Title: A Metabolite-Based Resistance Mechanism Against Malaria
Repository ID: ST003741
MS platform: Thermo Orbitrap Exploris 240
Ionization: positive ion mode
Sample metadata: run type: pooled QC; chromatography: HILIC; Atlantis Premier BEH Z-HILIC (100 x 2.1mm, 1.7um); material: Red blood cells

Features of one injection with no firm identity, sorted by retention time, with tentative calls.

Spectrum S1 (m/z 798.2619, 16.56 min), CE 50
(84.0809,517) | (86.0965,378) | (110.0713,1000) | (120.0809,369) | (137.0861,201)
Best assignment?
Unknown.

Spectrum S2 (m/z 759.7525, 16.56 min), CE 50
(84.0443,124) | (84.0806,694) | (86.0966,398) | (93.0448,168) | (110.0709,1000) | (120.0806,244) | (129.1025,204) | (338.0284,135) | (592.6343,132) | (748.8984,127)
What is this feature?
Unassigned. The spectrum may be mixed.

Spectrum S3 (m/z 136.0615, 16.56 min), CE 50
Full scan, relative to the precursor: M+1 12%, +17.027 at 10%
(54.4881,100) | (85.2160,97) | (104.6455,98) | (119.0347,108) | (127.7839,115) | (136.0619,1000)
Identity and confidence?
Tentative composition C5H6N5+. May be an in-source fragment.

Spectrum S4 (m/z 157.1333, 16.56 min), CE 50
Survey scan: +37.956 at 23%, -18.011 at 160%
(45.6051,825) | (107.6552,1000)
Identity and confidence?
Tentative composition C8H17N2O+. This scan alone may not settle the call. Some main peaks are unassigned, so the spectrum may be mixed.

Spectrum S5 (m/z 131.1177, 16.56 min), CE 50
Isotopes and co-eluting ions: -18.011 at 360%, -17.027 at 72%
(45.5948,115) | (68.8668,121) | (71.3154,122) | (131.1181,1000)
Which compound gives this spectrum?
Tentative composition C6H15N2O+. This scan alone may not settle the call.

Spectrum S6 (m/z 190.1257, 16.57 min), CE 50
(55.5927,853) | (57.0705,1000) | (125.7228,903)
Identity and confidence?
Tentative composition C9H20NOS+. This scan alone may not settle the call. Some main peaks are unassigned, so the spectrum may be mixed.

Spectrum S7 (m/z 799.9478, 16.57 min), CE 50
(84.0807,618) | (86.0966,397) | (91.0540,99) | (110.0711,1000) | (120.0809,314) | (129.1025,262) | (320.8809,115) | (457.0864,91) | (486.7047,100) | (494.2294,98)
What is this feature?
Unknown.

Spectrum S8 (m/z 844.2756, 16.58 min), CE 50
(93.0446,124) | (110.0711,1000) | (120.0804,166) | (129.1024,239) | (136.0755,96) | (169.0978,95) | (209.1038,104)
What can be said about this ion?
Not annotated.

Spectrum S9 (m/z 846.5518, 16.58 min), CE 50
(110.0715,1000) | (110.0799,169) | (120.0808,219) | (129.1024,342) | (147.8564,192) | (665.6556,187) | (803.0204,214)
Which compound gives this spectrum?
Unassigned. The spectrum may be mixed.

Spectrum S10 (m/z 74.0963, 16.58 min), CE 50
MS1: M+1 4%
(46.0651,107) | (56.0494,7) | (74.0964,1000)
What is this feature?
Composition C4H12N+; not identified further. Likely class: Organonitrogen compounds. (p = 1.00).
Fragment ions: 74.0964: C4H12N+ (precursor) | 46.0651: C2H8N+ loss of C2H4

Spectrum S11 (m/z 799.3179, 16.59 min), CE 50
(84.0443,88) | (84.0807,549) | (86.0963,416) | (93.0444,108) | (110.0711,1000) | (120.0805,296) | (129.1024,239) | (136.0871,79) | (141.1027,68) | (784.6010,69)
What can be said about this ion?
Not annotated. The spectrum may be mixed.

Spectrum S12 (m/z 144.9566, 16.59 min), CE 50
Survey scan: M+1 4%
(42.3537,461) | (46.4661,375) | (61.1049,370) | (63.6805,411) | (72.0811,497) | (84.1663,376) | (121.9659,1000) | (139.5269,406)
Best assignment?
Reads as inorganic or metal-containing ion. This scan alone may not settle the call. (p = 0.78)

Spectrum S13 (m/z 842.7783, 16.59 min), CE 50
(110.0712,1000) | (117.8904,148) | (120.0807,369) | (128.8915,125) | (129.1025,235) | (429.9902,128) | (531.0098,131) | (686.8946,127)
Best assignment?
No annotation. The spectrum may be mixed.

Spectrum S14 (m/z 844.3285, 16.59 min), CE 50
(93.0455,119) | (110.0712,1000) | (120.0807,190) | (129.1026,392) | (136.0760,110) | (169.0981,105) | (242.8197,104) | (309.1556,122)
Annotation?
Unknown. The spectrum may be mixed.

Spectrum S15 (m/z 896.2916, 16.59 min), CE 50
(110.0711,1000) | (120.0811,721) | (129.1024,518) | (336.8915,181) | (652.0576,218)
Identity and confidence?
Unknown. The spectrum may be mixed.

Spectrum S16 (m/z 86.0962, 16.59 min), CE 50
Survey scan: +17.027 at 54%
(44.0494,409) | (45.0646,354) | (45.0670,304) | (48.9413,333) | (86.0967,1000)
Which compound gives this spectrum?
Composition C5H12N+; not identified further.

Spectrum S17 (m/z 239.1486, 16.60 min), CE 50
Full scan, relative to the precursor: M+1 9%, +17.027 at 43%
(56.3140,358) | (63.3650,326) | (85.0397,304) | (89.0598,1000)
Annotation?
Composition C10H23O6+; not identified further. This scan alone may not settle the call. (p = 0.97).
Possible structures for C10H22O6 [M+H]+ (probability): pentaethylene glycol, OCCOCCOCCOCCOCCO, p=41% | something else, p=59%
Fragment ions: 89.0598: C4H9O2+

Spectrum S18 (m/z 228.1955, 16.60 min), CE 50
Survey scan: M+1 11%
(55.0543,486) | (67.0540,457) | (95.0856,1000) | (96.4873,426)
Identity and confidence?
Composition C13H26NO2+; not identified further. (p = 0.99).
Fragment ions: 95.0856: C7H11+ | 67.0540: C5H7+ | 55.0543: C4H7+

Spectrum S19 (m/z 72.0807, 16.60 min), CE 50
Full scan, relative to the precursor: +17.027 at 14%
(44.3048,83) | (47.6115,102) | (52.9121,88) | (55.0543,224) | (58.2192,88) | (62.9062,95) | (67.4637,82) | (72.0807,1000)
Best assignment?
Composition C4H10N+; not identified further.

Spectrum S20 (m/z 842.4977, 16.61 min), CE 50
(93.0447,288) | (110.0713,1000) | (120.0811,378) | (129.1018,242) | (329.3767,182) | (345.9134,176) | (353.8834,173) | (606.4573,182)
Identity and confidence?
No confident match or formula. The spectrum may be mixed.

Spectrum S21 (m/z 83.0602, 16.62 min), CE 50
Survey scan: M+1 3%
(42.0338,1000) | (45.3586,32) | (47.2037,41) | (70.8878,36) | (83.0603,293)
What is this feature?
Composition C4H7N2+; not identified further. This scan alone may not settle the call. (p = 0.98).
Fragment ions: 83.0603: C4H7N2+ (precursor) | 42.0338: C2H4N+ loss of C2H3N

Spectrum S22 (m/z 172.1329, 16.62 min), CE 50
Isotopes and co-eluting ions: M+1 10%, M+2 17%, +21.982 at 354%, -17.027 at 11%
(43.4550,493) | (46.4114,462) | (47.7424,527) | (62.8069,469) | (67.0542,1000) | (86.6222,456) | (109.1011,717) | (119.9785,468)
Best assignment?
Composition C9H18NO2+; not identified further. Some main peaks are unassigned, so the spectrum may be mixed.

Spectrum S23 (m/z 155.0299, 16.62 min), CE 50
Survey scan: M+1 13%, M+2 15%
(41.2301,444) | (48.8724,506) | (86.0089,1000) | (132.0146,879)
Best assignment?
Likely magnesium adduct ion: MgC4H7N2O3+. This scan alone may not settle the call. (p = 0.72)

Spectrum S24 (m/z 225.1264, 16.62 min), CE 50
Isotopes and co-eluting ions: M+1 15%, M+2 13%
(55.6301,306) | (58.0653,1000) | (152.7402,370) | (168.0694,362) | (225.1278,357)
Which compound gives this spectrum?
Composition C8H21N2O3S+; not identified further. (p = 0.99).
Possible structures for C8H21N2O3S [M]+ (probability): 3-aminopropyl-dimethyl-(3-sulfopropyl)azanium, C[N+](C)(CCCN)CCCS(=O)(=O)O, p=30% | something else, p=70%
Fragment ions: 225.1278: C8H21N2O3S+ (precursor) | 168.0694: C5H14NO3S+ loss of C3H7N | 58.0653: C3H8N+

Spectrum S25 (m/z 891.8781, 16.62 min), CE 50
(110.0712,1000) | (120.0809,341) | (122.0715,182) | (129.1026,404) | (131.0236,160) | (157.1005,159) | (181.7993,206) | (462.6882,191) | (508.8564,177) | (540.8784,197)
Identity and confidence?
No annotation.

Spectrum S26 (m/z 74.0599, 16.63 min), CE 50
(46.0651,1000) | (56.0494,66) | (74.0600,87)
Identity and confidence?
Tentatively Dimethylformamide, CN(C)C=O (C3H7NO, [M+H]+). (p = 0.53) The spectrum may be mixed.
Possible structures for C3H7NO [M+H]+ (probability): Dimethylformamide, CN(C)C=O, p=53% | N-Methylacetamide, CNC(C)=O, p=13% | Aminoacetone, CC(=O)CN, p=4% | Propanamide, CCC(N)=O, p=3% | something else, p=27%
Fragment ions: 74.0600: C3H8NO+ (precursor) | 56.0494: C3H6N+ loss of H2O | 46.0651: C2H8N+ loss of CO

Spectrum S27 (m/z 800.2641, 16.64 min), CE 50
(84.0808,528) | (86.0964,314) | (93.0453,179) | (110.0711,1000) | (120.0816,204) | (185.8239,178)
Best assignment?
No confident match or formula. The spectrum may be mixed.

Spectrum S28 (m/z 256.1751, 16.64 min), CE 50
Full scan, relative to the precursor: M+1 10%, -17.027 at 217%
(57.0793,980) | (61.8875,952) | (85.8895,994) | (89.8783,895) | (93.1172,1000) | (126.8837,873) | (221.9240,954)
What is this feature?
Composition C10H26NO6+; not identified further. Another ion of the same compound would help confirm this. Some main peaks are unassigned, so the spectrum may be mixed.

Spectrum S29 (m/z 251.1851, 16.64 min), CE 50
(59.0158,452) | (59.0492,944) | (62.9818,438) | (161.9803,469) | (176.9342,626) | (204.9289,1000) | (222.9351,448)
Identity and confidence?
Tentative composition C12H27O5+. This scan alone may not settle the call. Some main peaks are unassigned, so the spectrum may be mixed. The spectrum may be mixed.

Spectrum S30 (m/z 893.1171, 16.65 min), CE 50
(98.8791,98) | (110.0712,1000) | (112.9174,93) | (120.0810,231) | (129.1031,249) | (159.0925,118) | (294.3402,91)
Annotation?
Unknown. The spectrum may be mixed.

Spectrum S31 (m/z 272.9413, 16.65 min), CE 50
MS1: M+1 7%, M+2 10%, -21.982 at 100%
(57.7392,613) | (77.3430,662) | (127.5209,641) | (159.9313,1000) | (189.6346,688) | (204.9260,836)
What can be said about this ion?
Reads as inorganic or metal-containing ion. This scan alone may not settle the call. (p = 0.78)

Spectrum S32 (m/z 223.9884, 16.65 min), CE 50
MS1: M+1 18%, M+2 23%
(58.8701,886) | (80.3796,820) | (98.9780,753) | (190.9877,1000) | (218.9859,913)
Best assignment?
Reads as inorganic or metal-containing ion. (p = 0.80)

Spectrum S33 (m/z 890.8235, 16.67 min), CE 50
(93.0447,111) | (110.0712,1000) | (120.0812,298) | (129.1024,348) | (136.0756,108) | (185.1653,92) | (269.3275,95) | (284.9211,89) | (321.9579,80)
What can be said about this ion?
No annotation. The spectrum may be mixed.

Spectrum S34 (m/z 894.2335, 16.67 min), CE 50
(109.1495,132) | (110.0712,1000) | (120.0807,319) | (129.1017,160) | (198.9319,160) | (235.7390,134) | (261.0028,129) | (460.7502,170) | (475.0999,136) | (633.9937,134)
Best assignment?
Unknown. The spectrum may be mixed.
